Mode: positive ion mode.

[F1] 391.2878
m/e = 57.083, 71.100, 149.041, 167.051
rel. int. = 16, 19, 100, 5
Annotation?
Reads as siloxane background ion. A better scan would help confirm this. Confidence 0.93.

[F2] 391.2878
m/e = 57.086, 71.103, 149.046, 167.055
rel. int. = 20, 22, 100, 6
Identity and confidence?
Reads as siloxane background ion. A better scan would help confirm this. Confidence 0.93.

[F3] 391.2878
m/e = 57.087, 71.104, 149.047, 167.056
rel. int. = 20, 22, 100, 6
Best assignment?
Reads as siloxane background ion. Confidence 0.95.

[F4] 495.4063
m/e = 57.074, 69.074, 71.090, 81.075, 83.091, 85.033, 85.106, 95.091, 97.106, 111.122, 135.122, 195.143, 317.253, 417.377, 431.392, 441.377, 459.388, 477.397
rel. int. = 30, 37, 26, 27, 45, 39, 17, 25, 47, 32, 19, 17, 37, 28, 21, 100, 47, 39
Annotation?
Tentative composition C30H55O5+. A better scan would help confirm this. Some main peaks are unassigned, so the spectrum may be mixed.

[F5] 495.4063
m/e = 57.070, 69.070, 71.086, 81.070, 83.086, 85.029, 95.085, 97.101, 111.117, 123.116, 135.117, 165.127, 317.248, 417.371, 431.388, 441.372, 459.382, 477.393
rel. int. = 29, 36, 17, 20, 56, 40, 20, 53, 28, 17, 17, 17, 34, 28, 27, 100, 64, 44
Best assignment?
Tentative composition C30H55O5+. A better scan would help confirm this. Confidence 0.74.
Peak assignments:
- 477.393: C30H53O4+ loss of H2O
- 459.382: C30H51O3+ loss of 2 H2O
- 441.372: C30H49O2+ loss of 3 H2O
- 431.388: C29H51O2+ loss of CH2O2 + H2O
- 417.371: C28H49O2+ loss of C2H6O3
- 165.127: C11H17O+
- 135.117: C10H15+
- 123.116: C9H15+
- 111.117: C8H15+
- 97.101: C7H13+
- 95.085: C7H11+
- 85.029: C4H5O2+
- 83.086: C6H11+
- 81.070: C6H9+
- 71.086: C5H11+
- 69.070: C5H9+
- 57.070: C4H9+

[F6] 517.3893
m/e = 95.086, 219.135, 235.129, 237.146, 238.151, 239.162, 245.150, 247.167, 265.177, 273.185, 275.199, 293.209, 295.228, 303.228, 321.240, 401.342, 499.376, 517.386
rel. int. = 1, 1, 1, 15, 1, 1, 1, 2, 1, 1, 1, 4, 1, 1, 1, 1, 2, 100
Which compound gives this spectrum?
Tentative composition C30H54NaO5+. This ion alone may not settle the call. Confidence 0.58.
Peak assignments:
- 517.386: C30H54NaO5+ (precursor)
- 499.376: C30H52NaO4+ loss of H2O
- 401.342: C27H45O2+
- 321.240: C18H34NaO3+
- 293.209: C16H30NaO3+
- 273.185: C18H25O2+
- 265.177: C14H26NaO3+
- 247.167: C14H24NaO2+
- 239.162: C12H24NaO3+
- 237.146: C12H22NaO3+
- 219.135: C12H20NaO2+
- 95.086: C7H11+

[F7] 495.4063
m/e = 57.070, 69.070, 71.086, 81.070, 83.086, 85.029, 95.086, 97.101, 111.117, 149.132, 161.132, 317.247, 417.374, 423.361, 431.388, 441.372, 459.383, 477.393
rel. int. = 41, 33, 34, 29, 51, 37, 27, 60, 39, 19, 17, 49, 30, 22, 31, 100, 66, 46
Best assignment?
Tentative composition C30H55O5+. A better scan would help confirm this. Confidence 0.75.
Peak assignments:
- 477.393: C30H53O4+ loss of H2O
- 459.383: C30H51O3+ loss of 2 H2O
- 441.372: C30H49O2+ loss of 3 H2O
- 431.388: C29H51O2+ loss of CH2O2 + H2O
- 423.361: C30H47O+ loss of H8O4
- 161.132: C12H17+
- 149.132: C11H17+
- 111.117: C8H15+
- 97.101: C7H13+
- 95.086: C7H11+
- 85.029: C4H5O2+
- 83.086: C6H11+
- 81.070: C6H9+
- 71.086: C5H11+
- 69.070: C5H9+
- 57.070: C4H9+

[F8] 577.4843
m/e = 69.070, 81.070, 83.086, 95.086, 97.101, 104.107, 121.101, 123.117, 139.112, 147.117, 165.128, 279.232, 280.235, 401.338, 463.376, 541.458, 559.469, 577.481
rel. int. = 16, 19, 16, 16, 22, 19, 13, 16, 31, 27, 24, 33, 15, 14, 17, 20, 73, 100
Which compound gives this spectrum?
Tentative composition C36H65O5+. Confidence 0.65.
Peak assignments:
- 577.481: C36H65O5+ (precursor)
- 463.376: C29H51O4+
- 279.232: C18H31O2+
- 165.128: C11H17O+
- 147.117: C11H15+
- 139.112: C9H15O+
- 123.117: C9H15+
- 121.101: C9H13+
- 97.101: C7H13+
- 95.086: C7H11+
- 83.086: C6H11+
- 81.070: C6H9+
- 69.070: C5H9+

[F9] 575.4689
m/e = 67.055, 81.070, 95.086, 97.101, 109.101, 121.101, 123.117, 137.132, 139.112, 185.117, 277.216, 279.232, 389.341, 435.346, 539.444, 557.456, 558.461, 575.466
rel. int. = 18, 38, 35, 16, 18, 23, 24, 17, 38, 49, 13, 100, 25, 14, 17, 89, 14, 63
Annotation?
Tentative composition C36H63O5+. This spectrum alone may not be enough to confirm it. Confidence 0.63.
Peak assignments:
- 575.466: C36H63O5+ (precursor)
- 557.456: C36H61O4+ loss of H2O
- 539.444: C36H59O3+ loss of 2 H2O
- 435.346: C27H47O4+
- 389.341: C26H45O2+
- 279.232: C18H31O2+
- 277.216: C18H29O2+
- 185.117: C10H17O3+
- 139.112: C9H15O+
- 137.132: C10H17+
- 123.117: C9H15+
- 121.101: C9H13+
- 109.101: C8H13+
- 97.101: C7H13+
- 95.086: C7H11+
- 81.070: C6H9+
- 67.055: C5H7+

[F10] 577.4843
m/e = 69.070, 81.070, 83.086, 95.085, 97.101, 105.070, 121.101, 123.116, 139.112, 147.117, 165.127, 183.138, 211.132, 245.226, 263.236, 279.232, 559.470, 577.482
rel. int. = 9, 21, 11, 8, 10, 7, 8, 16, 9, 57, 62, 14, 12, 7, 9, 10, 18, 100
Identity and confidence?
Tentative composition C36H65O5+. This spectrum alone may not be enough to confirm it. Confidence 0.72.
Peak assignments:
- 577.482: C36H65O5+ (precursor)
- 559.470: C36H63O4+ loss of H2O
- 279.232: C18H31O2+
- 263.236: C18H31O+
- 245.226: C18H29+
- 211.132: C12H19O3+
- 183.138: C11H19O2+
- 165.127: C11H17O+
- 147.117: C11H15+
- 139.112: C9H15O+
- 123.116: C9H15+
- 121.101: C9H13+
- 105.070: C8H9+
- 97.101: C7H13+
- 95.085: C7H11+
- 83.086: C6H11+
- 81.070: C6H9+
- 69.070: C5H9+

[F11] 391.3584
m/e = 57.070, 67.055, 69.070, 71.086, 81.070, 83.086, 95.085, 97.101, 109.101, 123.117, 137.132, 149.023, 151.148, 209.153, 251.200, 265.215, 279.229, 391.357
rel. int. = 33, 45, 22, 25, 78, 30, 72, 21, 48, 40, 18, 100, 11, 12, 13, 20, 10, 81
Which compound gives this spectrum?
Ion formula C26H47O2+; adduct and structure open. Class: Fatty Acyls. Confidence 0.98.
Peak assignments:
- 391.357: C26H47O2+ (precursor)
- 265.215: C17H29O2+
- 251.200: C16H27O2+
- 209.153: C13H21O2+
- 151.148: C11H19+
- 137.132: C10H17+
- 123.117: C9H15+
- 109.101: C8H13+
- 97.101: C7H13+
- 95.085: C7H11+
- 83.086: C6H11+
- 81.070: C6H9+
- 71.086: C5H11+
- 69.070: C5H9+
- 67.055: C5H7+
- 57.070: C4H9+

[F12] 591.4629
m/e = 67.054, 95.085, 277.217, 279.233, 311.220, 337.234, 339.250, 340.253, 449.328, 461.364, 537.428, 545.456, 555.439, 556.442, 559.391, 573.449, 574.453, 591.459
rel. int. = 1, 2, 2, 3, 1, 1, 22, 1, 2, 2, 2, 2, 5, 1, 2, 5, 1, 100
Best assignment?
Mass differences fit H2O to 573.449, 2 H2O to 555.439, CH2O2 to 545.456. Small ions: 95.085 C7H11+. Formula: undetermined. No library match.

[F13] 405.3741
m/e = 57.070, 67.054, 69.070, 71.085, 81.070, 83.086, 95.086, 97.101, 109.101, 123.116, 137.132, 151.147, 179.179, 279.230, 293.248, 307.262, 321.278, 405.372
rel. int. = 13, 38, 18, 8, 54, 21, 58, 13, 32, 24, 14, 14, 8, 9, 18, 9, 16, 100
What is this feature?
Ion C27H49O2+, likely [M+H]+ of C27H48O2; structure open. Class: Fatty Acyls. Confidence 0.88.
Peak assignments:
- 405.372: C27H49O2+ (precursor)
- 321.278: C21H37O2+ loss of C6H12
- 307.262: C20H35O2+ loss of C7H14
- 293.248: C19H33O2+
- 179.179: C13H23+
- 151.147: C11H19+
- 137.132: C10H17+
- 123.116: C9H15+
- 109.101: C8H13+
- 97.101: C7H13+
- 95.086: C7H11+
- 83.086: C6H11+
- 81.070: C6H9+
- 71.085: C5H11+
- 69.070: C5H9+
- 67.054: C5H7+
- 57.070: C4H9+

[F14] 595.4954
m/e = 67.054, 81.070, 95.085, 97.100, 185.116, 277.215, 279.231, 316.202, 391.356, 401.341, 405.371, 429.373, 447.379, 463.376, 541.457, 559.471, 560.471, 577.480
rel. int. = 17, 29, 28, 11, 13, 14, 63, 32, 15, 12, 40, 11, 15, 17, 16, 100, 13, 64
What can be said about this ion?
Tentative composition C36H67O6+. Confidence 0.69.
Chance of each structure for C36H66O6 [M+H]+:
- CCCCCCC1C=CC(CCCCCCCC(=O)O)C(C(O)C(O)CCCCCCCC(=O)O)C1CCCCCC (in silico) (0.13)
- CCCCCCC(O)CC=CCCCCCCC(C(=O)O)C(=CCC(O)CCCCCC)CCCCCCCC(=O)O (0.04)
- CCCCCCC(O)CC=CCCCCCCC(C(=O)O)C(=CCCCCCCCCO)CCCCCCCC(=O)O (0.04)
- something else (0.79)
Peak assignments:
- 577.480: C36H65O5+ loss of H2O
- 559.471: C36H63O4+ loss of 2 H2O
- 463.376: C29H51O4+
- 405.371: C27H49O2+
- 391.356: C26H47O2+
- 316.202: C20H28O3+•
- 279.231: C18H31O2+
- 277.215: C18H29O2+
- 185.116: C10H17O3+
- 97.100: C7H13+
- 95.085: C7H11+
- 81.070: C6H9+
- 67.054: C5H7+

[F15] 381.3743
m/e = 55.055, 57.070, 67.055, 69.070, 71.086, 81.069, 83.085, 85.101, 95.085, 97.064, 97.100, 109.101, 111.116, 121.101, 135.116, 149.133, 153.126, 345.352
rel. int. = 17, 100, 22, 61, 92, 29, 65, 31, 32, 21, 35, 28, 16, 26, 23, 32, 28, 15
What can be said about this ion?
Ion C25H49O2+, likely [M+H]+ of C25H48O2; structure open. Confidence 0.73.
Peak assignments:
- 345.352: C25H45+ loss of 2 H2O
- 153.126: C10H17O+
- 149.133: C11H17+
- 135.116: C10H15+
- 121.101: C9H13+
- 111.116: C8H15+
- 109.101: C8H13+
- 97.100: C7H13+
- 97.064: C6H9O+
- 95.085: C7H11+
- 85.101: C6H13+
- 83.085: C6H11+
- 81.069: C6H9+
- 71.086: C5H11+
- 69.070: C5H9+
- 67.055: C5H7+
- 57.070: C4H9+
- 55.055: C4H7+

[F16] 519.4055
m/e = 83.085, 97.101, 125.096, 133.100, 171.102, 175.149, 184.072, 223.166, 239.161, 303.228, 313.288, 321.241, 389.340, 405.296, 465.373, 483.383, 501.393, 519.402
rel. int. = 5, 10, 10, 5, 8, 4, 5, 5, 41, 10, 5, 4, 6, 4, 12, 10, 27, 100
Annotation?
Tentative composition C32H55O5+. Confidence 0.87.
Chance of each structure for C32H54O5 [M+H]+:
- CCOC(C1CC(C)C2C(O1)C(O)C1(C)C3CCC4C(C)(C)C(O)CCC45CC35CCC21C)C(C)(C)O (0.21)
- something else (0.79)
Peak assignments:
- 519.402: C32H55O5+ (precursor)
- 501.393: C32H53O4+ loss of H2O
- 483.383: C32H51O3+ loss of 2 H2O
- 465.373: C32H49O2+ loss of 3 H2O
- 389.340: C26H45O2+
- 321.241: C20H33O3+
- 313.288: C23H37+
- 184.072: C9H12O4+•
- 171.102: C9H15O3+
- 133.100: C10H13+
- 125.096: C8H13O+
- 97.101: C7H13+
- 83.085: C6H11+

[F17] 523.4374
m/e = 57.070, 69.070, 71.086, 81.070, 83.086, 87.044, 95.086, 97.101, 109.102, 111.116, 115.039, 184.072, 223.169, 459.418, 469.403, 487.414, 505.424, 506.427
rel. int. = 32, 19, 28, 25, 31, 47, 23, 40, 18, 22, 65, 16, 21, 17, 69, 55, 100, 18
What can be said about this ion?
Tentative composition C32H59O5+. A better scan would help confirm this. Confidence 0.80.
Peak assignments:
- 505.424: C32H57O4+ loss of H2O
- 487.414: C32H55O3+ loss of 2 H2O
- 469.403: C32H53O2+ loss of 3 H2O
- 459.418: C31H55O2+ loss of CH2O2 + H2O
- 223.169: C14H23O2+
- 184.072: C9H12O4+•
- 115.039: C5H7O3+
- 111.116: C8H15+
- 109.102: C8H13+
- 97.101: C7H13+
- 95.086: C7H11+
- 87.044: C4H7O2+
- 83.086: C6H11+
- 81.070: C6H9+
- 71.086: C5H11+
- 69.070: C5H9+
- 57.070: C4H9+

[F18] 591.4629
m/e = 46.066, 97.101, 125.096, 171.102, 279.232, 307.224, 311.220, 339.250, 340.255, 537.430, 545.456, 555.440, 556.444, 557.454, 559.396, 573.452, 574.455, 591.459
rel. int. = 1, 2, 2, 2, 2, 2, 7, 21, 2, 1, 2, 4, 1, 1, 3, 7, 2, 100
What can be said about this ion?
Mass differences fit 2 H2O to 555.440. Small ions: 125.096 C8H13O+, 97.101 C7H13+. Formula: undetermined. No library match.

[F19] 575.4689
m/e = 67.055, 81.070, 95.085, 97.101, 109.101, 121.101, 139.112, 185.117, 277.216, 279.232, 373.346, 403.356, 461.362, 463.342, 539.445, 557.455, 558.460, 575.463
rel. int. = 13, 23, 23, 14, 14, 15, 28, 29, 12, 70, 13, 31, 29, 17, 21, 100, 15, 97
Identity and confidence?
Tentative composition C36H63O5+. This spectrum alone may not be enough to confirm it. Confidence 0.64.
Peak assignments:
- 575.463: C36H63O5+ (precursor)
- 557.455: C36H61O4+ loss of H2O
- 539.445: C36H59O3+ loss of 2 H2O
- 463.342: C28H47O5+
- 461.362: C29H49O4+
- 403.356: C27H47O2+
- 373.346: C26H45O+
- 279.232: C18H31O2+
- 277.216: C18H29O2+
- 185.117: C10H17O3+
- 139.112: C9H15O+
- 121.101: C9H13+
- 109.101: C8H13+
- 97.101: C7H13+
- 95.085: C7H11+
- 81.070: C6H9+
- 67.055: C5H7+

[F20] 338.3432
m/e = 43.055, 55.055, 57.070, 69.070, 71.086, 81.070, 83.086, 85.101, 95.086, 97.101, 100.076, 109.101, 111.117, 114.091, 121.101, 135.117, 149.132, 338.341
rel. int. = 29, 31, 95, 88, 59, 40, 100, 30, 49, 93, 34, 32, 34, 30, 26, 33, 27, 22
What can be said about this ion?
Ion C22H44NO+, likely [M+H]+ of C22H43NO; structure open. Class: Fatty Acyls. Confidence 0.93.
Peak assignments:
- 338.341: C22H44NO+ (precursor)
- 149.132: C11H17+
- 135.117: C10H15+
- 121.101: C9H13+
- 114.091: C6H12NO+
- 111.117: C8H15+
- 109.101: C8H13+
- 100.076: C5H10NO+
- 97.101: C7H13+
- 95.086: C7H11+
- 85.101: C6H13+
- 83.086: C6H11+
- 81.070: C6H9+
- 71.086: C5H11+
- 69.070: C5H9+
- 57.070: C4H9+
- 55.055: C4H7+
- 43.055: C3H7+

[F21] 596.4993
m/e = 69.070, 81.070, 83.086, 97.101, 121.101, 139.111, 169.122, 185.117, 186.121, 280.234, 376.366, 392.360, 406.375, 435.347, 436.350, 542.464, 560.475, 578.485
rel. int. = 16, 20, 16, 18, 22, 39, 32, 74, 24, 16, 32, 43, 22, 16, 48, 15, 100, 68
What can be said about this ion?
Tentative composition C36H67O6+. The selected precursor is its M+1 isotope peak.

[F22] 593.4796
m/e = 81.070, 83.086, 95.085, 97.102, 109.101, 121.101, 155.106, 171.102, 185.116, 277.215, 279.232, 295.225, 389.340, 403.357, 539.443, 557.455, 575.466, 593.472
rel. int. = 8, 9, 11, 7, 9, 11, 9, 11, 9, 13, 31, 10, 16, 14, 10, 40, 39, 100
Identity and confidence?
Mass differences fit H2O to 575.466, 2 H2O to 557.455. Small ions: 121.101 C9H13+, 109.101 C8H13+, 97.102 C7H13+, 83.086 C6H11+, 81.070 C6H9+. Formula: undetermined. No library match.

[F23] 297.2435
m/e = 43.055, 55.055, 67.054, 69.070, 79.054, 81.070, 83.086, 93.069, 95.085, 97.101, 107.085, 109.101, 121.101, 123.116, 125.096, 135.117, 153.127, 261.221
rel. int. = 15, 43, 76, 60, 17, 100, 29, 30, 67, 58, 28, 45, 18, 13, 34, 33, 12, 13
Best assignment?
A weak lead: FA 18:1;O2, C18H34O4, [M+H-H2O]+. Confidence 0.54.
Peak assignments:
- 261.221: C18H29O+ loss of 2 H2O
- 153.127: C10H17O+
- 135.117: C10H15+
- 125.096: C8H13O+
- 123.116: C9H15+
- 121.101: C9H13+
- 109.101: C8H13+
- 107.085: C8H11+
- 97.101: C7H13+
- 95.085: C7H11+
- 93.069: C7H9+
- 83.086: C6H11+
- 81.070: C6H9+
- 79.054: C6H7+
- 69.070: C5H9+
- 67.054: C5H7+
- 55.055: C4H7+
- 43.055: C3H7+

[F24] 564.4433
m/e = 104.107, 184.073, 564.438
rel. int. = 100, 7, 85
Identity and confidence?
Ion C30H63NO6P+, likely [M+H]+ of C30H62NO6P; structure open. Class: Glycerophospholipids. Confidence 0.94.
Peak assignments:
- 564.438: C30H63NO6P+ (precursor)
- 184.073: C5H15NO4P+
- 104.107: C5H14NO+

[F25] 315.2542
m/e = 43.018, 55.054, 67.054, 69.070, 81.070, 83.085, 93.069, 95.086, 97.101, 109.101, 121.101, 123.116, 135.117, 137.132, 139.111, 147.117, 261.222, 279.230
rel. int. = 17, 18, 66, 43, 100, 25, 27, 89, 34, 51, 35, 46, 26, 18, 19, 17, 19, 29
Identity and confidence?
A weak lead: FA 18:1;O2, C18H34O4, [M+H]+. Confidence 0.53.
Peak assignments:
- 147.117: C11H15+
- 139.111: C9H15O+
- 137.132: C10H17+
- 135.117: C10H15+
- 123.116: C9H15+
- 121.101: C9H13+
- 109.101: C8H13+
- 97.101: C7H13+
- 95.086: C7H11+
- 93.069: C7H9+
- 83.085: C6H11+
- 81.070: C6H9+
- 69.070: C5H9+
- 67.054: C5H7+
- 55.054: C4H7+
- 43.018: C2H3O+

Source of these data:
Sample origin: Homo sapiens
Instrument: 6545 Q-TOF LC/MS
Study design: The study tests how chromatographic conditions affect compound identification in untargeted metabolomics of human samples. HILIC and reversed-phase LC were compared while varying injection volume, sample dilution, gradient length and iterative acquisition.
Sample metadata: dose: 50 uL injection
Data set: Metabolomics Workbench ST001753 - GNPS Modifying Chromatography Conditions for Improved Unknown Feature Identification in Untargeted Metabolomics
Tags: GNPS
